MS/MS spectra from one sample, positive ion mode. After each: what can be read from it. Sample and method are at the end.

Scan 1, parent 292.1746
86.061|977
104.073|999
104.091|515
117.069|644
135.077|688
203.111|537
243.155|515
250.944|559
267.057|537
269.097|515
Small ions: 86.061 C4H8NO+. RT = 152 s

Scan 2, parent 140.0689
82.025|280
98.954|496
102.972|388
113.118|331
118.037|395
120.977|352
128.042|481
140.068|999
Best ion formula, uncertain: C5H11NNaO2+. Another ion of the same compound would help confirm this. Much of the strong signal is not assigned to this ion. RT = 227 s

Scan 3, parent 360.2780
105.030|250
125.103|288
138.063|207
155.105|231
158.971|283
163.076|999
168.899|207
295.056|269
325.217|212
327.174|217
Best ion formula, uncertain: C19H38NO5+. A better scan would help confirm this. Much of the strong signal is not assigned to this ion. RT = 271 s

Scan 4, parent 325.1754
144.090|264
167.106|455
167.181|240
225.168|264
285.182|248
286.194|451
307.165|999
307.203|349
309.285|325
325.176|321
Precursor loses H2O to 307.165. Small ions: 167.181 C12H23+. RT = 274 s

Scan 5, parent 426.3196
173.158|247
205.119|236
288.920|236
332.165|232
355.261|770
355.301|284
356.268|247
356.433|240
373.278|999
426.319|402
Best ion formula, uncertain: C24H44NO5+. Much of the strong signal is not assigned to this ion. RT = 288 s

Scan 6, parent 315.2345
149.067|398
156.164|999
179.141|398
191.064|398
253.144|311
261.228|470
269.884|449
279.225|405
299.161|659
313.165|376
Composition C21H31O2+; not identified further. A better scan would help confirm this. Much of the strong signal is not assigned to this ion. RT = 344 s

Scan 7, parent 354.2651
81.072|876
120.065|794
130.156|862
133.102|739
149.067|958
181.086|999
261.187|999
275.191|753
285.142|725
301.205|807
Best ion formula, uncertain: C20H36NO4+. Much of the strong signal is not assigned to this ion. RT = 346 s

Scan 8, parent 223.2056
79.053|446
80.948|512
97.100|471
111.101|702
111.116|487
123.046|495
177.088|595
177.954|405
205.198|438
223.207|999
Best ion formula, uncertain: C15H27O+. Much of the strong signal is not assigned to this ion. RT = 428 s

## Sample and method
Source: Homo sapiens
Mass spectrometer: maXis
Run details: clinical group: healthy; treatment: personal products resumed; method: C18 positive ESI, maXis Q-TOF; material: skin swab, Armpit; time: week 9
Title: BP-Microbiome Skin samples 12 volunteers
